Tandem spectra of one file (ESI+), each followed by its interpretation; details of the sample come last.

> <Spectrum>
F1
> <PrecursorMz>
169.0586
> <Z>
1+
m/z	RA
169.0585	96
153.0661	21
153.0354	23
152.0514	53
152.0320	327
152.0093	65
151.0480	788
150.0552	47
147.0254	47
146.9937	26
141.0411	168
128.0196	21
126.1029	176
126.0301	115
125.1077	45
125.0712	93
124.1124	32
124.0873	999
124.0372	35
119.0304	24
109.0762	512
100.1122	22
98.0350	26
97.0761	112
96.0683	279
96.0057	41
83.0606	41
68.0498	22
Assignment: Composition C5H10N2NaO3+; not identified further. tR 0.3 min.

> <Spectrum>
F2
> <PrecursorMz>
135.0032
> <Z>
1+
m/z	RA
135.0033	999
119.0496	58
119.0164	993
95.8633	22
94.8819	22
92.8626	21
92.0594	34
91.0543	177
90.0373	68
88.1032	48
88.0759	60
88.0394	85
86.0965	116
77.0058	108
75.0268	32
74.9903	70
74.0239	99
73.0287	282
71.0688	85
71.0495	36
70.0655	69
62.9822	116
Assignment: No annotation. tR 0.3 min.

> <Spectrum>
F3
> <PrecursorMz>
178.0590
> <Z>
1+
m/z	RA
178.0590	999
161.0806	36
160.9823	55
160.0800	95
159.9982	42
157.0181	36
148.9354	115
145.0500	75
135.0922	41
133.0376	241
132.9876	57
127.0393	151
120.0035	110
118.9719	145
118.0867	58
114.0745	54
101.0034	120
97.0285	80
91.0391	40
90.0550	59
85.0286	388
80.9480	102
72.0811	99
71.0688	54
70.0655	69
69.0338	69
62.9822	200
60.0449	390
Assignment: Losses from the precursor: CH3NO to 133.0376. Fragments with one fitting formula: 127.0393 C6H7O3+, 97.0285 C5H5O2+, 85.0286 C4H5O2+, 70.0655 C4H8N+, 69.0338 C4H5O+, 60.0449 C2H6NO+. Commonly read as 70.0655 (proline immonium), though other structures fit. tR 0.3 min.

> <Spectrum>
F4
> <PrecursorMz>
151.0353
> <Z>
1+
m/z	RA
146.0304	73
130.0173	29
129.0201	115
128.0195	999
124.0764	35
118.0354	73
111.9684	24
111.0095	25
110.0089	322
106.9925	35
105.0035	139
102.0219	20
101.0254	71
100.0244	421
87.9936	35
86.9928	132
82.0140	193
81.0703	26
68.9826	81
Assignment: Likely magnesium adduct ion: MgC5H7N2O2+. tR 0.1 min.

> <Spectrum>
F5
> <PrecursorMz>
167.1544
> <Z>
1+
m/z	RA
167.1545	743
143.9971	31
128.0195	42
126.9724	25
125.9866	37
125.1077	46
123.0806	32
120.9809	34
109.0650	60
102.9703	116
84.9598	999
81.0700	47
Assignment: Tentative composition C10H19N2+. The call may need more than this one scan. Some main peaks are unassigned, so the spectrum may be mixed. tR 0.1 min.

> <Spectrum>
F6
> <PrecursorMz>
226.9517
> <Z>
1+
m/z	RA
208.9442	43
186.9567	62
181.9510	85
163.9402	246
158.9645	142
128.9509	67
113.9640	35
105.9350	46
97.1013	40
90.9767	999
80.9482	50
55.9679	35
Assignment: Likely inorganic or metal-containing ion. tR 0.1 min.

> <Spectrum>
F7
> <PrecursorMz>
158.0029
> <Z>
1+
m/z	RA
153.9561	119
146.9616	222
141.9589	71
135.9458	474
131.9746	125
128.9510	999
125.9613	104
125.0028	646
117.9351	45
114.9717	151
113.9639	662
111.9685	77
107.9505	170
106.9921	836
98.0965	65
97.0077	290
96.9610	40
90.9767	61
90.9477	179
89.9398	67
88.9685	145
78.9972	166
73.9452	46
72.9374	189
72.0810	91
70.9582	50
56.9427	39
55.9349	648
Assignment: Likely inorganic or metal-containing ion. tR 0.1 min.

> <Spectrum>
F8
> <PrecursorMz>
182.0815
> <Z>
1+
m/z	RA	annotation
182.0819	73	C9H12NO3+ (precursor)
166.0581	42
165.0548	363	C9H9O3+ loss of NH3
159.9695	25
159.0133	79
147.0444	192	C9H7O2+ loss of H2O + NH3
141.9590	50
138.0496	32
137.0794	99
137.0462	468
136.0761	999	C8H10NO+ tyrosine immonium
131.9747	44
123.0443	364	C7H7O2+ loss of C2H5NO
120.0529	23
119.0495	211	C8H7O+ loss of CH5NO2
113.9640	222
95.0492	29
91.0543	68	C7H7+ benzyl/tropylium
72.9374	24
69.0338	53	C4H5O+
Assignment: [M+H]+ of C9H11NO3, probably Tyrosine, NC(Cc1ccc(O)cc1)C(=O)O. Class: Carboxylic acids and derivatives. tR 0.3 min.
Possible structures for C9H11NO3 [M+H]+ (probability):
- 0.89 Tyrosine, NC(Cc1ccc(O)cc1)C(=O)O
- 0.11 none of these

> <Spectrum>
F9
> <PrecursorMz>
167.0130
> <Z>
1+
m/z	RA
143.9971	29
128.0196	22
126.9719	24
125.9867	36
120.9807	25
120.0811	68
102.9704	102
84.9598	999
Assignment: Likely inorganic or metal-containing ion. tR 0.1 min.

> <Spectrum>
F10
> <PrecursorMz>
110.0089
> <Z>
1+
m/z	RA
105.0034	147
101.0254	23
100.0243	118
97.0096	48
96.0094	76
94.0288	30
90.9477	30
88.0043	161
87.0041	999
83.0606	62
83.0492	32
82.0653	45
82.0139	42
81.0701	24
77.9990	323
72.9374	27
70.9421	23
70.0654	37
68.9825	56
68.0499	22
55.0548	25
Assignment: Likely magnesium adduct ion: MgC3H4NO2+. tR 0.1 min.

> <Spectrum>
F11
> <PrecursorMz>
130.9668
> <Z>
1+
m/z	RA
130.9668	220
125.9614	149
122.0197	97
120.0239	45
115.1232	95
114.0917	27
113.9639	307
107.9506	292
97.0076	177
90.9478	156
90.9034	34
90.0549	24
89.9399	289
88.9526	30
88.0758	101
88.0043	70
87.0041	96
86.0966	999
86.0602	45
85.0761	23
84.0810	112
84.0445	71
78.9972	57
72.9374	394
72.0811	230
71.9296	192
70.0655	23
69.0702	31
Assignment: Likely iron adduct ion: FeC2H5NO2+. tR 0.1 min.

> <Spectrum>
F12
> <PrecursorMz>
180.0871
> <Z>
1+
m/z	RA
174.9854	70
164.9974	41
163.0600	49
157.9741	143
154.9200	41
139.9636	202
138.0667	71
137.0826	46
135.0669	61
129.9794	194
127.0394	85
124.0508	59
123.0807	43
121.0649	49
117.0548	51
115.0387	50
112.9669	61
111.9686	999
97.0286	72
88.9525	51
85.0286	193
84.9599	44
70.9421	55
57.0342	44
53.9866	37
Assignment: Tentative composition C6H14NO5+. A better scan would help confirm this. Some main peaks are unassigned, so the spectrum may be mixed. tR 0.1 min.

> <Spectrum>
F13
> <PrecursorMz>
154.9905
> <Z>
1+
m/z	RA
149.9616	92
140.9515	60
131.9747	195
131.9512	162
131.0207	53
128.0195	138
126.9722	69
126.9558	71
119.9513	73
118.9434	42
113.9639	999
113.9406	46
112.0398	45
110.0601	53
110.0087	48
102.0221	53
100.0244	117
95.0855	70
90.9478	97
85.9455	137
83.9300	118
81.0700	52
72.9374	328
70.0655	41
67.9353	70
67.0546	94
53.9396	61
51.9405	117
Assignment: Likely inorganic or metal-containing ion. tR 0.2 min.

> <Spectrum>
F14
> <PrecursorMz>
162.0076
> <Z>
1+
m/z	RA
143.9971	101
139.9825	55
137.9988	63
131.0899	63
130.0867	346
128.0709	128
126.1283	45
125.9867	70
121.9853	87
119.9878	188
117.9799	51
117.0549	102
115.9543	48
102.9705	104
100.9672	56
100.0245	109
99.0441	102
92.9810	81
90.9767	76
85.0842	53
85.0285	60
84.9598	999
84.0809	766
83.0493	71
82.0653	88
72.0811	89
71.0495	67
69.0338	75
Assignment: Likely calcium adduct ion: CaC3H8NO4+. tR 0.2 min.

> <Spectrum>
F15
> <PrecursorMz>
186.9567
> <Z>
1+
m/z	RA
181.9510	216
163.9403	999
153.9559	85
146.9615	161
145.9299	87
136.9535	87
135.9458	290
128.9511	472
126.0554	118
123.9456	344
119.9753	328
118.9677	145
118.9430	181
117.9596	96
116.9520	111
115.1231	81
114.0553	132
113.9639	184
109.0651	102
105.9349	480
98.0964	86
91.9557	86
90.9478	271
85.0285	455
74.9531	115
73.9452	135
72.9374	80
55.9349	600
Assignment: Likely inorganic or metal-containing ion. tR 0.1 min.

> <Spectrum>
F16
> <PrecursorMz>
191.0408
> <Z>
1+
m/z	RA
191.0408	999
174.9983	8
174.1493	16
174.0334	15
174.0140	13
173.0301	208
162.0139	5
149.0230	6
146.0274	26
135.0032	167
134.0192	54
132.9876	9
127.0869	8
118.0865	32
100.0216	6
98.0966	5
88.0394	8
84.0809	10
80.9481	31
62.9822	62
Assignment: Losses from the precursor: H2O to 173.0301. tR 0.3 min.

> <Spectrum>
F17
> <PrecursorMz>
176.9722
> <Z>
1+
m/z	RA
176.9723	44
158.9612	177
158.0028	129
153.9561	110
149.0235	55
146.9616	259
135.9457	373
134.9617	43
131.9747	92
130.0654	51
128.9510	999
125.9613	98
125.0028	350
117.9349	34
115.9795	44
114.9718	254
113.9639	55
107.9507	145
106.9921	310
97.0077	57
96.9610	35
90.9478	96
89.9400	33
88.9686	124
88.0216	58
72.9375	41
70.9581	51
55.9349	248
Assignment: Likely inorganic or metal-containing ion. tR 0.1 min.

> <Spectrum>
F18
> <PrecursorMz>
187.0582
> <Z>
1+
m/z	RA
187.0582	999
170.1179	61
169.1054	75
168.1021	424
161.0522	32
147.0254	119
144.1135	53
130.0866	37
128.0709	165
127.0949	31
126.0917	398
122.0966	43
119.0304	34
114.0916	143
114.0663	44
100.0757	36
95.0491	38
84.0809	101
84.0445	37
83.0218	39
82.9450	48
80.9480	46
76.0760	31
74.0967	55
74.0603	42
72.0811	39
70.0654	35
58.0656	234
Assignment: Fragments with one fitting formula: 114.0663 C4H8N3O+, 95.0491 C6H7O+, 84.0445 C4H6NO+. tR 0.3 min.

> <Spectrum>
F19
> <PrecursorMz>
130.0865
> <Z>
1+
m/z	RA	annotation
130.0867	184	C6H12NO2+ (precursor)
102.0220	23
90.0550	259	C3H8NO2+ loss of C3H4
86.0602	20
85.0843	21
85.0479	26
84.0809	382	C5H10N+ loss of CH2O2
84.0639	122
84.0445	592	C4H6NO+ loss of C2H6O
83.0605	999
56.0500	29
Assignment: C6H12NO2+; most likely C6H11NO2 as [M+H]+. No structure assigned. tR 0.2 min.
Possible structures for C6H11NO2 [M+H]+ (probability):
- 0.35 Pipecolic acid, O=C(O)C1CCCCN1
- 0.07 2-(prop-1-en-2-ylamino)propanoic acid, C=C(C)NC(C)C(=O)O
- 0.58 none of these

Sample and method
Sample origin: Homo sapiens
Instrument: Q Exactive
Study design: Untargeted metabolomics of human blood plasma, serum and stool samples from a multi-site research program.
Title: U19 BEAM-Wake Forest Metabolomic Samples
